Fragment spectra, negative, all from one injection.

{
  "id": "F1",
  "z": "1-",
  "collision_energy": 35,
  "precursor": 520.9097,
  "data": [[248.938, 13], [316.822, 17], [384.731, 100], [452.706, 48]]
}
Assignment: Reads as inorganic or metal-containing ion. Confidence 0.65. It comes off at 10.5 min.

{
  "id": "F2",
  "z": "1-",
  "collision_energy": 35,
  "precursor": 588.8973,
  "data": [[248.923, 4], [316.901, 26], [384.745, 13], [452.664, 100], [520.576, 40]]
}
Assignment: Reads as inorganic or metal-containing ion. Confidence 0.65. It comes off at 10.5 min.

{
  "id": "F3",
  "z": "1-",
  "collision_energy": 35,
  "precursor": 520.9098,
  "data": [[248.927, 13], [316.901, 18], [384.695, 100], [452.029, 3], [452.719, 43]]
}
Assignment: Reads as inorganic or metal-containing ion. Confidence 0.65. It comes off at 10.6 min.

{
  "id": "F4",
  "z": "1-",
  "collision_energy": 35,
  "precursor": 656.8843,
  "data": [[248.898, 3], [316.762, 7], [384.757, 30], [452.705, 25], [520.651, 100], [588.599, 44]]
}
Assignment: Reads as inorganic or metal-containing ion. Confidence 0.65. It comes off at 10.6 min.

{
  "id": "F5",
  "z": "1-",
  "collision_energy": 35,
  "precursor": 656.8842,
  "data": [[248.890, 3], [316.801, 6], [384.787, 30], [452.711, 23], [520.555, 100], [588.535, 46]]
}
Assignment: Reads as inorganic or metal-containing ion. Confidence 0.65. It comes off at 10.6 min.

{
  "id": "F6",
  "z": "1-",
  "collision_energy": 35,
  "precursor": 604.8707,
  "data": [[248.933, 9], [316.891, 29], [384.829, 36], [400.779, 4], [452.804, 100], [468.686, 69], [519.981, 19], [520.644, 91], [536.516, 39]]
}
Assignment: Reads as inorganic or metal-containing ion. Confidence 0.65. It comes off at 10.7 min.

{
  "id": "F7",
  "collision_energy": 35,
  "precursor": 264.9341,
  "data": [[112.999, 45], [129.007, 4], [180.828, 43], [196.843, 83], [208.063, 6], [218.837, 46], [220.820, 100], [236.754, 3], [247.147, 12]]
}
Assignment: Reads as inorganic or metal-containing ion. Confidence 0.65. It comes off at 10.8 min.

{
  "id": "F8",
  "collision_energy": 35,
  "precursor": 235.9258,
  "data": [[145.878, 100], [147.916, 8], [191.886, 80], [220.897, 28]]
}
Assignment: Reads as inorganic or metal-containing ion. Confidence 0.65. The spectrum may be mixed. It comes off at 10.9 min.

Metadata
MS platform: LTQ-FT (Thermo Fisher Scientific)
This injection: blank injection
Data set: LC-MS analysis of parsley
Accession: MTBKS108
